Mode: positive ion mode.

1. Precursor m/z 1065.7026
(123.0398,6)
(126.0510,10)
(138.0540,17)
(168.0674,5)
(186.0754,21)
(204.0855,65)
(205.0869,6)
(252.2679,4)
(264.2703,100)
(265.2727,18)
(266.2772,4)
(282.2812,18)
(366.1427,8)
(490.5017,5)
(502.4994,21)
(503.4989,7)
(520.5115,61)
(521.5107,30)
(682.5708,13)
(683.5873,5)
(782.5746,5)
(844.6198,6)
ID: Ion formula C54H101N2O18+; adduct and structure open. Elutes at 11.1 min.

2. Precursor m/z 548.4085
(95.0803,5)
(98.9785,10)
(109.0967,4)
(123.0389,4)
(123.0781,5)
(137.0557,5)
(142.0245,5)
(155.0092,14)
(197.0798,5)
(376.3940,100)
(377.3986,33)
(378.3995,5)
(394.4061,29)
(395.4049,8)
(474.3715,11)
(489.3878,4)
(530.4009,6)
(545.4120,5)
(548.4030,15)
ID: Likely the lipid LPE O-24:2 (C29H58NO6P, [M+H]+). Confidence 0.78. Elutes at 10.4 min.
Peaks: 548.4030 precursor; 474.3715 C26H53NO4P+ (loss of C3H6O2); 394.4061 C26H52NO+; 376.3940 C26H50N+; 155.0092 C3H8O5P+

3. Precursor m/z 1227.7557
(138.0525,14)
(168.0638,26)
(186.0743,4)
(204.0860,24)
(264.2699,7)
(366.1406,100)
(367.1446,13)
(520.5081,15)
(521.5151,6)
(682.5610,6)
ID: Tentatively CCCCCCCCCCCCCC=CC(O)C(COC1OC(CO)C(OC2OC(CO)C(OC3OC(CO)C(O)C(O)C3NC(C)=O)C(OC3OC(CO)C(O)C(O)C3O)C2O)C(O)C1O)NC(=O)CCCCCCCCCCCCCCC or a related isomer (C60H110N2O23, [M+H]+). Confidence 0.52. Elutes at 10.9 min.
Peaks: 366.1406 C14H24NO10+; 264.2699 C18H34N+; 204.0860 C8H14NO5+

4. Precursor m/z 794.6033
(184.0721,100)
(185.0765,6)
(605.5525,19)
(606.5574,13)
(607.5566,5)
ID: Ion formula probably C46H85NO7P+. This scan alone may not settle the call. Confidence 0.63. Elutes at 11.0 min.
Peaks: 184.0721 C5H15NO4P+

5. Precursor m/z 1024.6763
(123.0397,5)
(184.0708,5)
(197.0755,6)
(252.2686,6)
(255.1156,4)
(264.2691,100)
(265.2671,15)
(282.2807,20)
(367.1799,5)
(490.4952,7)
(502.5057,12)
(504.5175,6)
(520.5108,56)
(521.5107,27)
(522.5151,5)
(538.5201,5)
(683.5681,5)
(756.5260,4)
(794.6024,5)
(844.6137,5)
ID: Tentatively iGb3Cer d18:1/16:0, CCCCCCCCCCCCCC=CC(O)C(COC1OC(CO)C(OC2OC(CO)C(O)C(OC3OC(CO)C(O)C(O)C3O)C2O)C(O)C1O)NC(=O)CCCCCCCCCCCCCCC or a related isomer (C52H97NO18, [M+H]+). Likely class: Sphingolipids. Confidence 0.53. Elutes at 11.2 min.
Ranked candidates for C52H97NO18 [M+H]+: CCCCCCCCCCCCCC=CC(O)C(COC1OC(CO)C(OC2OC(CO)C(OC3OC(CO)C(O)C(O)C3O)C(O)C2O)C(O)C1O)NC(=O)CCCCCCCCCCCCCCC: 0.20; iGb3Cer d18:1/16:0, CCCCCCCCCCCCCC=CC(O)C(COC1OC(CO)C(OC2OC(CO)C(O)C(OC3OC(CO)C(O)C(O)C3O)C2O)C(O)C1O)NC(=O)CCCCCCCCCCCCCCC: 0.10; CCCCCCCCCCCCCC=CC(O)C(COC1OC(COC2OC(COC3OC(CO)C(O)C(O)C3O)C(O)C(O)C2O)C(O)C(O)C1O)NC(=O)CCCCCCCCCCCCCCC: 0.06; something else: 0.64
Peaks: 844.6137 C46H86NO12+; 794.6024 C42H84NO12+; 756.5260 C41H74NO11+; 490.4952 C33H64NO+; 282.2807 C18H36NO+; 264.2691 C18H34N+; 255.1156 C20H15+; 252.2686 C17H34N+

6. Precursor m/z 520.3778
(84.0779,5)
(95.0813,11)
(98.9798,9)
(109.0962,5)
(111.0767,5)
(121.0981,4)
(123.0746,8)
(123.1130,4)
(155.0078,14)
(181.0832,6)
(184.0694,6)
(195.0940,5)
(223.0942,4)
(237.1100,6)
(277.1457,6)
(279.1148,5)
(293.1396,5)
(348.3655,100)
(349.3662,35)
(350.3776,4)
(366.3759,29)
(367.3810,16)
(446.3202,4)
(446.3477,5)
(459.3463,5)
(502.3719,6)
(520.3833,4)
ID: Ion formula probably C27H55NO6P+. This scan alone may not settle the call. Elutes at 9.6 min.

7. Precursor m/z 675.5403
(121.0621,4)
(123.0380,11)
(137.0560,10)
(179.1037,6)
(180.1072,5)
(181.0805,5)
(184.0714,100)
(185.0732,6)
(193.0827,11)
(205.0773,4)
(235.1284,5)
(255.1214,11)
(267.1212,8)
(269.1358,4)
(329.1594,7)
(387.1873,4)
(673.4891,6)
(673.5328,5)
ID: Ion formula probably C37H76N2O6P+. This scan alone may not settle the call. Elutes at 11.3 min.

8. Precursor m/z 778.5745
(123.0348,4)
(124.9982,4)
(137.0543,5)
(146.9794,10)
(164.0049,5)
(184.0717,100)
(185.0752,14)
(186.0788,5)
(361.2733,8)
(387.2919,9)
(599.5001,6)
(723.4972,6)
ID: Ion formula probably C45H81NO7P+. Confidence 0.76. Elutes at 11.3 min.
Peaks: 599.5001 C39H67O4+; 361.2733 C23H37O3+; 184.0717 C9H12O4+•

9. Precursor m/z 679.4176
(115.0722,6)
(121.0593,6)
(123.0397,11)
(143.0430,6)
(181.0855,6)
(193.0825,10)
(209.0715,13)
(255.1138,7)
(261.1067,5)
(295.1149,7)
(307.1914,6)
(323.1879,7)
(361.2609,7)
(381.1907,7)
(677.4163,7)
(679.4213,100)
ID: Ion formula probably C39H60NaO8+. This ion alone may not settle the call. Elutes at 9.8 min.

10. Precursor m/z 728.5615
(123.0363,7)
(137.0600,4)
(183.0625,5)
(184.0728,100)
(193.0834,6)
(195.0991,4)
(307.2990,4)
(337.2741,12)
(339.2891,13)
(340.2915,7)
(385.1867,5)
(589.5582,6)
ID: Ion formula C41H79NO7P+; adduct and structure open. This scan alone may not settle the call. Confidence 0.96. Elutes at 10.3 min.
Peaks: 589.5582 C39H73O3+; 339.2891 C21H39O3+; 337.2741 C21H37O3+; 307.2990 C21H39O+; 184.0728 C5H15NO4P+; 137.0600 C8H9O2+

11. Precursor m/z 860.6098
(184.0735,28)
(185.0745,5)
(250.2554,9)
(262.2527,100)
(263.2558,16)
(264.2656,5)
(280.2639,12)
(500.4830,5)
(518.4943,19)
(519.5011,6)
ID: A weak lead: Hex2Cer 34:2;O2, C46H85NO13, [M+H]+. Confidence 0.76. Elutes at 10.9 min.
Peaks: 518.4943 C34H64NO2+; 500.4830 C34H62NO+; 280.2639 C18H34NO+; 262.2527 C18H32N+; 184.0735 C9H12O4+•

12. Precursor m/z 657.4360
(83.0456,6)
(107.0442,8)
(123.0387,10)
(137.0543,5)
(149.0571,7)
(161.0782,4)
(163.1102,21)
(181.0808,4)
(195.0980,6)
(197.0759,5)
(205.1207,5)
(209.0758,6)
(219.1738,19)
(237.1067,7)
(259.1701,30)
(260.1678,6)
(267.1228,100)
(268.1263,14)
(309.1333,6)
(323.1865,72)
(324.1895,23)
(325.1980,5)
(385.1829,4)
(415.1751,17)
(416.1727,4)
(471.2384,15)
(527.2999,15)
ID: Tentatively CC(C)(C)c1cc(CCC(=O)OCC(CO)(CO)COC(=O)CCc2cc(C(C)(C)C)c(O)c(C(C)(C)C)c2)cc(C(C)(C)C)c1O or a related isomer (C39H60O8, [M+H]+). Confidence 0.51. Elutes at 9.8 min.
Ranked candidates for C39H60O8 [M+H]+: CC(C)(C)c1cc(CCC(=O)OCC(CO)(CO)COC(=O)CCc2cc(C(C)(C)C)c(O)c(C(C)(C)C)c2)cc(C(C)(C)C)c1O: 0.39; CC(C)(C)c1cc(CCC(=O)OCC(C)(COC(=O)CCc2cc(C(C)(C)C)c(O)c(C(C)(C)C)c2)C(O)O)cc(C(C)(C)C)c1O: 0.06; something else: 0.55
Peaks: 527.2999 C31H43O7+; 471.2384 C27H35O7+; 415.1751 C23H27O7+; 385.1829 C19H29O8+; 323.1865 C18H27O5+; 309.1333 C16H21O6+; 267.1228 C14H19O5+; 259.1701 C17H23O2+; 219.1738 C15H23O+

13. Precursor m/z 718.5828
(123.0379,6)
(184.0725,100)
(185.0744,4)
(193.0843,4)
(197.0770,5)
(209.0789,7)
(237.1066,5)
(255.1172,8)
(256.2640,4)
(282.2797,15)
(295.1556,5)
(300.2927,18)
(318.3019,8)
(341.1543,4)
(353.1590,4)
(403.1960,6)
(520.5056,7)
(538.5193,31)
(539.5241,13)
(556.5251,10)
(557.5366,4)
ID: Precursor loses C6H10O5 to 556.5251, C6H12O6 to 538.5193. Formula: undetermined. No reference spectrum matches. Elutes at 11.5 min.

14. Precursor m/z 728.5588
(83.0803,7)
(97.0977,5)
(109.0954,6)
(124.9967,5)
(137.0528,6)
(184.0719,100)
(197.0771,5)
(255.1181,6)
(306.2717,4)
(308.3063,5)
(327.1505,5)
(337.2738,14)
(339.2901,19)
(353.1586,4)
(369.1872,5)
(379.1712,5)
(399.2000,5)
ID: Ion formula probably C41H79NO7P+. This scan alone may not settle the call. Confidence 0.89. Elutes at 9.8 min.
Peaks: 339.2901 C21H39O3+; 337.2738 C21H37O3+; 255.1181 C20H15+; 184.0719 C5H15NO4P+

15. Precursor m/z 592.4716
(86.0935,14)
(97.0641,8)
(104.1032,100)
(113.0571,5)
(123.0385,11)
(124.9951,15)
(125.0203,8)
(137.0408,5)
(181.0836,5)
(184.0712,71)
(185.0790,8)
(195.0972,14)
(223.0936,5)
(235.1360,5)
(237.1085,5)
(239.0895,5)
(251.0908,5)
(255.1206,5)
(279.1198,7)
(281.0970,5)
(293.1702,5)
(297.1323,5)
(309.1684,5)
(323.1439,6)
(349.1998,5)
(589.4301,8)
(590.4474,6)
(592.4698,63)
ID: Ion formula C32H67NO6P+; adduct and structure open. Elutes at 10.6 min.

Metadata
Species: Homo sapiens
MS platform: maXis
Extract: ethyl acetate and methanol
Material: sputum
Method: Bruker maXis Impact II, C18 reversed-phase LC-MS/MS
Clinical group: cystic fibrosis
Study: Longitudinal CF Sputum Samples
